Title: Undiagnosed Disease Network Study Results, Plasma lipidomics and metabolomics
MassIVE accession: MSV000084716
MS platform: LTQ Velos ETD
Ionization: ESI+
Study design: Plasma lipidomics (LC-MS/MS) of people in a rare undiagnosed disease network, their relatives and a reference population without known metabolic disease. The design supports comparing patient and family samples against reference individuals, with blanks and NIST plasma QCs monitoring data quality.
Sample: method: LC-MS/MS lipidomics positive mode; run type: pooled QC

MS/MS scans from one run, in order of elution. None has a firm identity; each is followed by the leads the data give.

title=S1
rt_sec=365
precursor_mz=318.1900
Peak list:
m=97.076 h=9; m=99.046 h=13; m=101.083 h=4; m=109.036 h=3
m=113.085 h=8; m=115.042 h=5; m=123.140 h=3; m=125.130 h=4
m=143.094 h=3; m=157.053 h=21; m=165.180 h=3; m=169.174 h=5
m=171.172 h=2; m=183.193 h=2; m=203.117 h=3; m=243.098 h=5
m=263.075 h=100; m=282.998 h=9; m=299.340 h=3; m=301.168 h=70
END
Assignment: The ion is C15H28NO6+. A better scan would help confirm this.

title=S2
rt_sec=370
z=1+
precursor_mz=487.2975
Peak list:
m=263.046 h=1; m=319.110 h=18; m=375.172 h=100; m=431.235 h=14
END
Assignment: [M+H]+ of C29H43O4P; best candidate, uncertain: CC(C)(C)c1cc2c(c(C(C)(C)C)c1)OP(=O)(O)Oc1c(cc(C(C)(C)C)cc1C(C)(C)C)C2. (p = 0.54).
Ranked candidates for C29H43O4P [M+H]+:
0.54 CC(C)(C)c1cc2c(c(C(C)(C)C)c1)OP(=O)(O)Oc1c(cc(C(C)(C)C)cc1C(C)(C)C)C2
0.04 CC(C)(C)c1ccc2c(C(C)(C)C)c1Cc1c(C(C)(C)C)ccc(c1C(C)(C)C)OP(=O)(O)O2
0.04 COP1(=O)Oc2c(cc(C(C)(C)C)cc2C(C)(C)C)-c2cc(C(C)(C)C)cc(C(C)(C)C)c2O1
0.04 CC(C)(C)c1cc2c(c(C(C)(C)C)c1)Cc1c(cc(C(C)(C)C)cc1C(C)(C)C)OP(=O)(O)O2
0.34 something else
Assigned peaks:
431.235 C25H36O4P+ loss of C4H8
375.172 C21H28O4P+
319.110 C17H20O4P+

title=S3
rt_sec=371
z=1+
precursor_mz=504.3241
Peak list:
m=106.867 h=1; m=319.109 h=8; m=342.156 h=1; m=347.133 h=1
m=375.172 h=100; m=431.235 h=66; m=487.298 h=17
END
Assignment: Ion formula probably C29H47NO4P+. (p = 0.59).
Ranked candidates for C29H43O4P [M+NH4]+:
0.47 CC(C)(C)c1cc2c(c(C(C)(C)C)c1)OP(=O)(O)Oc1c(cc(C(C)(C)C)cc1C(C)(C)C)C2
0.53 something else
Assigned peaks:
487.298 C29H44O4P+ loss of NH3
431.235 C25H36O4P+ loss of C4H11N
375.172 C21H28O4P+
319.109 C17H20O4P+

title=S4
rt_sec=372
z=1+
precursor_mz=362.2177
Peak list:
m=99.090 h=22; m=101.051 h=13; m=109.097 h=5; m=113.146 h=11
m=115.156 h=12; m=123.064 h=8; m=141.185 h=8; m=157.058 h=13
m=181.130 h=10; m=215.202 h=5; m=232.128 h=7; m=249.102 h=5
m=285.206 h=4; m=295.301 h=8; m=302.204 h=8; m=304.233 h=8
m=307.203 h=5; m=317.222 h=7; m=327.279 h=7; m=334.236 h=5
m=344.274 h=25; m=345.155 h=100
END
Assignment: The ion is C17H32NO7+. A better scan would help confirm this.

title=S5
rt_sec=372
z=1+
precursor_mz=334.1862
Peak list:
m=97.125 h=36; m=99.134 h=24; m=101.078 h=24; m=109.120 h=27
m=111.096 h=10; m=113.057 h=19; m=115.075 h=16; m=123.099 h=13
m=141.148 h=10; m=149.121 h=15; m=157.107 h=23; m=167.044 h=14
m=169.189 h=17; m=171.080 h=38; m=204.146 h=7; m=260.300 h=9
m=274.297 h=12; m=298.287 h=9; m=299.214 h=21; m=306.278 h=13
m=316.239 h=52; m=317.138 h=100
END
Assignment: The ion is C15H28NO7+. A better scan would help confirm this. Much of the strong signal is not assigned to this ion.

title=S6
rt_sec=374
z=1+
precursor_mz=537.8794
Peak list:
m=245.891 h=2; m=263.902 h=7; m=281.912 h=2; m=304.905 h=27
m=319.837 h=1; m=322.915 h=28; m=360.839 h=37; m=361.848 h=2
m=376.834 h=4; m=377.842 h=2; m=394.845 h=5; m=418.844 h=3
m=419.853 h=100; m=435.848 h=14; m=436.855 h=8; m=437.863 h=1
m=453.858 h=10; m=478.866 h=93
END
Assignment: Likely inorganic or metal-containing ion. (p = 0.80)

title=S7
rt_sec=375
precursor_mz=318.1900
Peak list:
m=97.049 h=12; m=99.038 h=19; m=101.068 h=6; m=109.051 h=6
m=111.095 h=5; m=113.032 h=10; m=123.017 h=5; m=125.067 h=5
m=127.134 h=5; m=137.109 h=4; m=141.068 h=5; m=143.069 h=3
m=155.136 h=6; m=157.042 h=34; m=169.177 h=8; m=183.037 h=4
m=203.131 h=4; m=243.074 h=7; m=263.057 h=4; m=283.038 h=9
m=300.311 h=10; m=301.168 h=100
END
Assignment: Ion formula probably C15H28NO6+. A better scan would help confirm this.

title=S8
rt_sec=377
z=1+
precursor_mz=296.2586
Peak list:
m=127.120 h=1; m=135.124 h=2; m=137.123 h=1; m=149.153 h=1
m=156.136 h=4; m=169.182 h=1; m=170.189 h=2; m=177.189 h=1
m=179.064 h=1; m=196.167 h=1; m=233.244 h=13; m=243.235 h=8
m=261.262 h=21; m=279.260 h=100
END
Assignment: Ion formula probably C18H34NO2+. A better scan would help confirm this. Much of the strong signal is not assigned to this ion.

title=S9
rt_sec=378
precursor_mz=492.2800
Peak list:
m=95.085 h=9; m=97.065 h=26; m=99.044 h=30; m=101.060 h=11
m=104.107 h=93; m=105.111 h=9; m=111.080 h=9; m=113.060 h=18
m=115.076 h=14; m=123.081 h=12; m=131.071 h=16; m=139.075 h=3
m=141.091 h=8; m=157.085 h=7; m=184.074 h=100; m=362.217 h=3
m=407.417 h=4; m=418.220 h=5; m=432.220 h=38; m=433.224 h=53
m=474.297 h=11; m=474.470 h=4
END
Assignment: Low-mass fragments fit 141.091 C8H13O2+, 131.071 C6H11O3+, 123.081 C8H11O+, 115.076 C6H11O2+, 113.060 C6H9O2+, 111.080 C7H11O+, 104.107 C5H14NO+, 101.060 C5H9O2+, 99.044 C5H7O2+, 97.065 C6H9O+, 95.085 C7H11+. Formula: undetermined. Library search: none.

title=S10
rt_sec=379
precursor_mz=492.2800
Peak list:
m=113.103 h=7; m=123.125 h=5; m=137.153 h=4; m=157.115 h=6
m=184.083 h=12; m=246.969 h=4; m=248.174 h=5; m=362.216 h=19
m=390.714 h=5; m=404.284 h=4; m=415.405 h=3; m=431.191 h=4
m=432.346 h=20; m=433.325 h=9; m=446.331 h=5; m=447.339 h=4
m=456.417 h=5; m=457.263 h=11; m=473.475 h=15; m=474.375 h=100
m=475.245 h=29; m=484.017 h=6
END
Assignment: The ion is C23H42NO10+. A better scan would help confirm this.

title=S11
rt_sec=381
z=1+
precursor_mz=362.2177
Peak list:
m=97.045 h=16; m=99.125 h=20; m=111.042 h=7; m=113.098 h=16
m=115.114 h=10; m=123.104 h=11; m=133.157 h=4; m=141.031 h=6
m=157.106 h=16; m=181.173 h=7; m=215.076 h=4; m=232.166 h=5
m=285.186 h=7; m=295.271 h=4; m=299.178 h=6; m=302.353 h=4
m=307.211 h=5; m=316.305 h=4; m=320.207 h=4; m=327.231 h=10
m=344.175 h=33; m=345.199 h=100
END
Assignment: The ion is C17H32NO7+. A better scan would help confirm this. Much of the strong signal is not assigned to this ion.

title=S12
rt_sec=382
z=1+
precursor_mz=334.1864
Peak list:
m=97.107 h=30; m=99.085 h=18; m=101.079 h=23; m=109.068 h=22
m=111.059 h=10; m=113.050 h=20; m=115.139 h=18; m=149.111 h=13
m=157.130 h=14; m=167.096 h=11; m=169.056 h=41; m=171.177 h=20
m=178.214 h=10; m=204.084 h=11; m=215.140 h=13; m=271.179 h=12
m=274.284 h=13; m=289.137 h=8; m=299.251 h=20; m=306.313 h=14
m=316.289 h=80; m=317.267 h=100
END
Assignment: The ion is C15H28NO7+. A better scan would help confirm this.

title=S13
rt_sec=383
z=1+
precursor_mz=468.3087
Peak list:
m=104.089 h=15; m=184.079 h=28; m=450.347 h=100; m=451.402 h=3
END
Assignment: The ion is C22H47NO7P+. Much of the strong signal is not assigned to this ion.

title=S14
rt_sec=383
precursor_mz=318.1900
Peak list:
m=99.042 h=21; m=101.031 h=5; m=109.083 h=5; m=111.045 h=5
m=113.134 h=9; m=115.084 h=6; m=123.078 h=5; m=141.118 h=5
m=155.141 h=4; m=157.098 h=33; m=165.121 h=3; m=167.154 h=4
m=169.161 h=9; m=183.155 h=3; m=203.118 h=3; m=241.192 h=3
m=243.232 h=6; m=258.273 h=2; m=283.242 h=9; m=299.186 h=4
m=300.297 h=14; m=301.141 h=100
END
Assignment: Ion formula probably C15H28NO6+. A better scan would help confirm this.

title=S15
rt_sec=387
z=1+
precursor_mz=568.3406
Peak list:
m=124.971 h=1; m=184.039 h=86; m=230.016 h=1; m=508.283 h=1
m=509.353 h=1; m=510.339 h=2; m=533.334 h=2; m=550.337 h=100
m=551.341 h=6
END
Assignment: Ion formula probably C30H51NO7P+. A better scan would help confirm this.

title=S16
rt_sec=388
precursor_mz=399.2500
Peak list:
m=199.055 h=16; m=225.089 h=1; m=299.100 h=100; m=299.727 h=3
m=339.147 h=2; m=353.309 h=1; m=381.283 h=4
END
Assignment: The ion is C18H40O7P+. A better scan would help confirm this. Much of the strong signal is not assigned to this ion.

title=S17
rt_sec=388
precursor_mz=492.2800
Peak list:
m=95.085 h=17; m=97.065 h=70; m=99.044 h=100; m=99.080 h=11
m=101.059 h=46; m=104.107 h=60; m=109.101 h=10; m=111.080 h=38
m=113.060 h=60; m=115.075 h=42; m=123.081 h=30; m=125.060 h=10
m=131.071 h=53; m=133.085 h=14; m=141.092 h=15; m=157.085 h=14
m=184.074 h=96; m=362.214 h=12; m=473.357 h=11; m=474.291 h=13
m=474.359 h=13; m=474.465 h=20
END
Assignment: Ranked ion formulas (unconfirmed): C23H42NO10+ 0.79. Assuming C23H42NO10+: main product ions: 157.085 C8H13O3+, 141.092 C8H13O2+, 133.085 C6H13O3+, 131.071 C6H11O3+, 125.060 C7H9O2+, 123.081 C8H11O+, 115.075 C6H11O2+, 113.060 C6H9O2+, 111.080 C7H11O+, 109.101 C8H13+, 101.059 C5H9O2+, 99.080 C6H11O+, 99.044 C5H7O2+, 97.065 C6H9O+, 95.085 C7H11+. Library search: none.

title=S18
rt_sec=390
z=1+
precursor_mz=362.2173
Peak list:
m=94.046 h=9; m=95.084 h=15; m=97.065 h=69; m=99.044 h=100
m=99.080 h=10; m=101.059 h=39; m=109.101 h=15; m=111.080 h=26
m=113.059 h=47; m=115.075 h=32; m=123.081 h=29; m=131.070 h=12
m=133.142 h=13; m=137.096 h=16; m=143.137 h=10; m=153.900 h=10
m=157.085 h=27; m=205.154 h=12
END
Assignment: C17H32NO7+; most likely C17H28O7 as [M+NH4]+. No structure assigned. (p = 0.79).
Assigned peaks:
137.096 C9H13O+
131.070 C6H11O3+
123.081 C8H11O+
115.075 C6H11O2+
113.059 C6H9O2+
111.080 C7H11O+
109.101 C8H13+
101.059 C5H9O2+
99.080 C6H11O+
99.044 C5H7O2+
97.065 C6H9O+

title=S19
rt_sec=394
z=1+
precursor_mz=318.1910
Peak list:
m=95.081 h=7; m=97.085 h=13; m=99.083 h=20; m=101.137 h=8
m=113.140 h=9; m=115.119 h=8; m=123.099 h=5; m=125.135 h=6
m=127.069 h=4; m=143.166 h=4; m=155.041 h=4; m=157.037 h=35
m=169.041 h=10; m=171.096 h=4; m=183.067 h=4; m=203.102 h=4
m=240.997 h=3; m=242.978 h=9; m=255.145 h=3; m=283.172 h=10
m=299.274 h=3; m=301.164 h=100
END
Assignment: Ion formula probably C15H28NO6+. (p = 0.52).
Assigned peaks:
301.164 C15H25O6+ loss of NH3
157.037 C6H7NO4+•

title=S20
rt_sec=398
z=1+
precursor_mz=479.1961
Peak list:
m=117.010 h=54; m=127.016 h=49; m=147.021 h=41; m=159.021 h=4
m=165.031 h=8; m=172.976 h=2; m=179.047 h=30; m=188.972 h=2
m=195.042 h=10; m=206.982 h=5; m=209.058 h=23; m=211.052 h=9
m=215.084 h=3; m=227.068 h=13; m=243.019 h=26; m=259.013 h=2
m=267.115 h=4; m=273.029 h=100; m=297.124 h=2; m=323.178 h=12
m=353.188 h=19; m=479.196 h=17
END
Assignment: C21H37O8P2+; most likely C21H36O8P2 as [M+H]+. No structure assigned. (p = 0.81).
Ranked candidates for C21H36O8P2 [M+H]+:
0.13 COP(=O)(OC)OCC1(CO)COP(Oc2ccc(C(C)(C)C)cc2C(C)(C)C)OC1 (in silico)
0.87 something else
Assigned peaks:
479.196 C21H37O8P2+ precursor
353.188 C19H30O4P+
323.178 C18H28O3P+
273.029 C7H15O7P2+
243.019 C6H13O6P2+
211.052 C10H12O3P+
209.058 C7H14O5P+
206.982 C2H9O7P2+
195.042 C6H12O5P+
179.047 C6H12O4P+
165.031 C5H10O4P+
147.021 C5H8O3P+
127.016 C2H8O4P+

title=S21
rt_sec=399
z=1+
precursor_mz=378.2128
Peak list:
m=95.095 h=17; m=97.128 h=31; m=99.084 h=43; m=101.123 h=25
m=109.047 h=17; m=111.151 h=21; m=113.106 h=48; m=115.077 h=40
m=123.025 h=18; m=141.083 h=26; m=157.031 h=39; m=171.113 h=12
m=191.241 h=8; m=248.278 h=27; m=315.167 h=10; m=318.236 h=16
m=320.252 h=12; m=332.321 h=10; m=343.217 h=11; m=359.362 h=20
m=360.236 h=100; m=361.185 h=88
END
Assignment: Low-mass fragments fit 171.113 C8H15N2O2+. Formula: undetermined. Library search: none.

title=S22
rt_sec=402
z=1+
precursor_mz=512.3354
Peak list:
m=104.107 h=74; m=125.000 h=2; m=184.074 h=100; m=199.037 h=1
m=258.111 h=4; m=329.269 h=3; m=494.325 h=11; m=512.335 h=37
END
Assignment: A weak lead: LPC 16:0;O, C24H50NO8P, [M+H]+. (p = 0.97).
Assigned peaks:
512.335 C24H51NO8P+ precursor
494.325 C24H49NO7P+ loss of H2O
258.111 C8H21NO6P+
184.074 C5H15NO4P+
104.107 C5H14NO+
